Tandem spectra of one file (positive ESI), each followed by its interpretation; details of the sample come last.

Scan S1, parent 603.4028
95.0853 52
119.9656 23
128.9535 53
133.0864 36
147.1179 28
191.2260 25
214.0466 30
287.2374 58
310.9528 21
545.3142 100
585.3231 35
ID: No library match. No confident formula. Small ions: 133.0864 C6H13O3+, 95.0853 C7H11+. Possible markers: 133.0864 (polyethylene glycol unit). RT 299 s.

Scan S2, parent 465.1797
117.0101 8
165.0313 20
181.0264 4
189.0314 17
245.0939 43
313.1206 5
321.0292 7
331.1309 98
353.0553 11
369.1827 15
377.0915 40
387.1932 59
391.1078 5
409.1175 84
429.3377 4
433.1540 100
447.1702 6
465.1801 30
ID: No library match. No confident formula. Losses from the precursor: CH4O to 433.1540, C4H8 to 409.1175. RT 278 s.

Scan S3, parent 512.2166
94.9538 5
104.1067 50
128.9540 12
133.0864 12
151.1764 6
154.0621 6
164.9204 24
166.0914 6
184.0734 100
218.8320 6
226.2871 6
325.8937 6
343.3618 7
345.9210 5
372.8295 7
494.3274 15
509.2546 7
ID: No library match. Ranked ion formulas (unconfirmed): C21H40NO9P2+ 0.18. Small ions: 104.1067 C5H14NO+. Possible markers: 104.1067 (choline). RT 284 s.

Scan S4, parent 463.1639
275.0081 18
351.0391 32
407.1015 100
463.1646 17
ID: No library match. Ranked ion formulas (unconfirmed): C20H33O8P2+ 0.40. Losses from the precursor: C4H8 to 407.1015. RT 271 s.

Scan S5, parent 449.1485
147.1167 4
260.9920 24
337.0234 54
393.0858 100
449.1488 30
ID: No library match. Ranked ion formulas (unconfirmed): C19H31O8P2+ 0.31. Losses from the precursor: C4H8 to 393.0858. RT 312 s.

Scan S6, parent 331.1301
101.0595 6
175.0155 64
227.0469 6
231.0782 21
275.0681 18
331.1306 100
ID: Tentative composition C15H24O6P+. Estimated probability 0.50. RT 281 s.
Ranked candidates for C15H23O6P [M+H]+: 0.15 CCCCOP(=O)(OCC1(CO)COC1)Oc1ccccc1 (in silico) | 0.85 other
Annotated peaks: m/z 331.1306 precursor | m/z 275.0681 C11H16O6P+ (C4H8 lost) | m/z 231.0782 C10H16O4P+ (C5H8O2 lost) | m/z 227.0469 C10H12O4P+ (C5H12O2 lost) | m/z 175.0155 C6H8O4P+ (C9H16O2 lost) | m/z 101.0595 C5H9O2+

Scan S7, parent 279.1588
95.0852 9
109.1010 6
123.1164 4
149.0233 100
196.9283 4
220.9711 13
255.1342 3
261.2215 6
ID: Likely formula C16H22O4 ([M+H]+, ion C16H23O4+). Likely class: Benzene and substituted derivatives. Estimated probability 0.93. RT 255 s.
Ranked candidates for C16H22O4 [M+H]+: 0.30 Dibutyl phthalate, CCCCOC(=O)c1ccccc1C(=O)OCCCC | 0.11 Diisobutyl phthalate, CC(C)COC(=O)c1ccccc1C(=O)OCC(C)C | 0.08 MEHP, CCCCC(CC)COC(=O)c1ccccc1C(=O)O | 0.05 Octyl hydrogen phthalate, CCCCCCCCOC(=O)c1ccccc1C(=O)O | 0.46 other
Annotated peaks: m/z 149.0233 C8H5O3+ (C8H18O lost) | m/z 123.1164 C9H15+ (C7H8O4 lost) | m/z 109.1010 C8H13+ (C8H10O4 lost) | m/z 95.0852 C7H11+ (C9H12O4 lost)

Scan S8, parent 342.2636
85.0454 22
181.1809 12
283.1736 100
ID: Tentative composition C19H36NO4+. A better scan would help confirm this. Some main peaks are unassigned, so the spectrum may be mixed. RT 240 s.

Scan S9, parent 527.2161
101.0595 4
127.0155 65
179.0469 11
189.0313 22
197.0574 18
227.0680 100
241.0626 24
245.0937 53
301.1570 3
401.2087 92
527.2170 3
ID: Likely formula C22H40O10P2 ([M+H]+, ion C22H41O10P2+). Estimated probability 0.81. RT 272 s.
Ranked candidates for C22H40O10P2 [M+H]+: 0.14 COP(=O)(OC)OCC(CO)(CO)COP(=O)(OC)Oc1ccc(C(C)(C)C)cc1C(C)(C)C (in silico) | 0.86 other
Annotated peaks: m/z 527.2170 precursor | m/z 401.2087 C20H34O6P+ (C2H7O4P lost) | m/z 245.0937 C11H18O4P+ | m/z 241.0626 C11H14O4P+ | m/z 227.0680 C7H16O6P+ | m/z 197.0574 C6H14O5P+ | m/z 189.0313 C7H10O4P+ | m/z 179.0469 C6H12O4P+ | m/z 127.0155 C2H8O4P+ | m/z 101.0595 C5H9O2+

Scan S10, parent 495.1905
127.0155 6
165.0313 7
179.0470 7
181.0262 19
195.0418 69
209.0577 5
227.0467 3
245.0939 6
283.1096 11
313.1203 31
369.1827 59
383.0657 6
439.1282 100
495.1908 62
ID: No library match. Ranked ion formulas (unconfirmed): C21H37O9P2+ 0.58. Top candidate: [M+H]+ of C21H36O9P2. Assuming C21H37O9P2+: assigned ions: 439.1282 C17H29O9P2+, 383.0657 C13H21O9P2+, 369.1827 C19H30O5P+, 313.1203 C15H22O5P+, 283.1096 C14H20O4P+, 245.0939 C11H18O4P+, 209.0577 C7H14O5P+, 195.0418 C6H12O5P+, 181.0262 C5H10O5P+, 179.0470 C6H12O4P+, 165.0313 C5H10O4P+, 127.0155 C2H8O4P+. Losses from the precursor: C4H8 to 439.1282. RT 265 s.

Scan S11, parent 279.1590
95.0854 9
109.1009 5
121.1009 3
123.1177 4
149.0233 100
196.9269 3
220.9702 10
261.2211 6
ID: Likely formula C16H22O4 ([M+H]+, ion C16H23O4+). Estimated probability 0.93. RT 244 s.
Ranked candidates for C16H22O4 [M+H]+: 0.30 Dibutyl phthalate, CCCCOC(=O)c1ccccc1C(=O)OCCCC | 0.11 Diisobutyl phthalate, CC(C)COC(=O)c1ccccc1C(=O)OCC(C)C | 0.08 MEHP, CCCCC(CC)COC(=O)c1ccccc1C(=O)O | 0.05 Octyl hydrogen phthalate, CCCCCCCCOC(=O)c1ccccc1C(=O)O | 0.46 other
Annotated peaks: m/z 149.0233 C8H5O3+ (C8H18O lost) | m/z 123.1177 C9H15+ (C7H8O4 lost) | m/z 109.1009 C8H13+ (C8H10O4 lost) | m/z 95.0854 C7H11+ (C9H12O4 lost)

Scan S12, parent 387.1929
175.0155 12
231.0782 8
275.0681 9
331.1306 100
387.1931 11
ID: Tentative composition C22H23N6O+. Possibly formed in the source. Estimated probability 0.77. RT 279 s.
Annotated peaks: m/z 387.1931 precursor | m/z 331.1306 C18H15N6O+ (C4H8 lost)

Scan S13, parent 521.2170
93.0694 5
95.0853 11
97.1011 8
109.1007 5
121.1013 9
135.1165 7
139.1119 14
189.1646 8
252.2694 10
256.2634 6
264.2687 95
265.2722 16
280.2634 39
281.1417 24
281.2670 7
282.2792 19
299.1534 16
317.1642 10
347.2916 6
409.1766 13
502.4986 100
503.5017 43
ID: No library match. No confident formula. Small ions: 139.1119 C9H15O+, 135.1165 C10H15+, 121.1013 C9H13+, 109.1007 C8H13+, 97.1011 C7H13+, 95.0853 C7H11+, 93.0694 C7H9+. RT 287 s.

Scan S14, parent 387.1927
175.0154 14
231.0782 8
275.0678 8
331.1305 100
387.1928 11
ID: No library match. Ranked ion formulas (unconfirmed): C19H32O6P+ 0.52. Top candidate: [M+H]+ of C19H31O6P. Assuming C19H32O6P+: assigned ions: 331.1305 C15H24O6P+, 275.0678 C11H16O6P+, 231.0782 C10H16O4P+, 175.0154 C6H8O4P+. Losses from the precursor: C4H8 to 331.1305. RT 292 s.

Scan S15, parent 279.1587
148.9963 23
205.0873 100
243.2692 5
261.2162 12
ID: Tentative composition C16H23O4+. A better scan would help confirm this. RT 303 s.

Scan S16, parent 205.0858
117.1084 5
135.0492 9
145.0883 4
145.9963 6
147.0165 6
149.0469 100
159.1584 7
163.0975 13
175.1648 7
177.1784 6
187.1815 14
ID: Reads as siloxane background ion. A better scan would help confirm this. Estimated probability 0.93. RT 290 s.

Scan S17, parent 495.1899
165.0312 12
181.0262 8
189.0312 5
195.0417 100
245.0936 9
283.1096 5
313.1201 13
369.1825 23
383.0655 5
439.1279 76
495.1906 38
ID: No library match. Ranked ion formulas (unconfirmed): C21H37O9P2+ 0.87. Top candidate: [M+H]+ of C21H36O9P2. Assuming C21H37O9P2+: fragment formulas: 439.1279 C17H29O9P2+, 383.0655 C13H21O9P2+, 369.1825 C19H30O5P+, 313.1201 C15H22O5P+, 283.1096 C14H20O4P+, 245.0936 C11H18O4P+, 195.0417 C6H12O5P+, 189.0312 C7H10O4P+, 181.0262 C5H10O5P+, 165.0312 C5H10O4P+. Losses from the precursor: C4H8 to 439.1279. RT 282 s.

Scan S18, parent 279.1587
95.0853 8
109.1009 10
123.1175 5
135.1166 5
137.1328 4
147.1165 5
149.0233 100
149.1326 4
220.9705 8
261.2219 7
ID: Likely formula C16H22O4 ([M+H]+, ion C16H23O4+). Likely class: Benzene and substituted derivatives. Estimated probability 0.91. RT 291 s.
Ranked candidates for C16H22O4 [M+H]+: 0.30 Dibutyl phthalate, CCCCOC(=O)c1ccccc1C(=O)OCCCC | 0.11 Diisobutyl phthalate, CC(C)COC(=O)c1ccccc1C(=O)OCC(C)C | 0.08 MEHP, CCCCC(CC)COC(=O)c1ccccc1C(=O)O | 0.05 Octyl hydrogen phthalate, CCCCCCCCOC(=O)c1ccccc1C(=O)O | 0.46 other
Annotated peaks: m/z 149.1326 C11H17+ (C5H6O4 lost) | m/z 149.0233 C8H5O3+ (C8H18O lost) | m/z 147.1165 C11H15+ (C5H8O4 lost) | m/z 135.1166 C10H15+ (C6H8O4 lost) | m/z 123.1175 C9H15+ (C7H8O4 lost) | m/z 109.1009 C8H13+ (C8H10O4 lost) | m/z 95.0853 C7H11+ (C9H12O4 lost)

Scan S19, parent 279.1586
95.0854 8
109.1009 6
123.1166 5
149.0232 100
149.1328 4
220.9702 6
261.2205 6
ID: Tentatively Dibutyl phthalate, CCCCOC(=O)c1ccccc1C(=O)OCCCC or a related isomer (C16H22O4, [M+H]+). Likely class: Benzene and substituted derivatives. Estimated probability 0.50. RT 284 s.
Ranked candidates for C16H22O4 [M+H]+: 0.50 Dibutyl phthalate, CCCCOC(=O)c1ccccc1C(=O)OCCCC | 0.07 Diisobutyl phthalate, CC(C)COC(=O)c1ccccc1C(=O)OCC(C)C | 0.05 MEHP, CCCCC(CC)COC(=O)c1ccccc1C(=O)O | 0.38 other
Annotated peaks: m/z 149.0232 C8H5O3+ (C8H18O lost) | m/z 123.1166 C9H15+ (C7H8O4 lost) | m/z 109.1009 C8H13+ (C8H10O4 lost) | m/z 95.0854 C7H11+ (C9H12O4 lost)

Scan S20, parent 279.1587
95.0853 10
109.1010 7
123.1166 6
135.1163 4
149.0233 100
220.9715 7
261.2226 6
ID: Tentatively Dibutyl phthalate, CCCCOC(=O)c1ccccc1C(=O)OCCCC or a related isomer (C16H22O4, [M+H]+). Likely class: Benzene and substituted derivatives. Estimated probability 0.50. RT 302 s.
Ranked candidates for C16H22O4 [M+H]+: 0.50 Dibutyl phthalate, CCCCOC(=O)c1ccccc1C(=O)OCCCC | 0.07 Diisobutyl phthalate, CC(C)COC(=O)c1ccccc1C(=O)OCC(C)C | 0.05 MEHP, CCCCC(CC)COC(=O)c1ccccc1C(=O)O | 0.38 other
Annotated peaks: m/z 149.0233 C8H5O3+ (C8H18O lost) | m/z 123.1166 C9H15+ (C7H8O4 lost) | m/z 109.1010 C8H13+ (C8H10O4 lost) | m/z 95.0853 C7H11+ (C9H12O4 lost)

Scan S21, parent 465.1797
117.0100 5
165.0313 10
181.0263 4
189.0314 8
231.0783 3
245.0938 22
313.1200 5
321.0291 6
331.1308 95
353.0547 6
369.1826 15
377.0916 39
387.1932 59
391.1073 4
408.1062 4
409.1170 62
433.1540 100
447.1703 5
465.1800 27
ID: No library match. Ranked ion formulas (unconfirmed): C20H35O8P2+ 0.71. Top candidate: [M+H]+ of C20H34O8P2. Assuming C20H35O8P2+: peaks explained: 447.1703 C20H33O7P2+, 433.1540 C19H31O7P2+, 409.1170 C16H27O8P2+, 377.0916 C15H23O7P2+, 369.1826 C19H30O5P+, 353.0547 C12H19O8P2+, 321.0291 C11H15O7P2+, 313.1200 C15H22O5P+, 245.0938 C11H18O4P+, 189.0314 C7H10O4P+, 181.0263 C5H10O5P+, 165.0313 C5H10O4P+. Losses from the precursor: CH4O to 433.1540, C4H8 to 409.1170. RT 267 s.

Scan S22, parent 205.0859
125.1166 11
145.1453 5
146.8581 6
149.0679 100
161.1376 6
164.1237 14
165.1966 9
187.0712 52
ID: Tentative composition C12H13O3+. A better scan would help confirm this. Some main peaks are unassigned, so the spectrum may be mixed. RT 249 s.

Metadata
Sample origin: Homo sapiens
Instrument: LTQ Velos ETD
Sample: clinical group: undiagnosed disease network participant (proband or relative); material: blood plasma; method: LC-MS/MS lipidomics positive mode
Title: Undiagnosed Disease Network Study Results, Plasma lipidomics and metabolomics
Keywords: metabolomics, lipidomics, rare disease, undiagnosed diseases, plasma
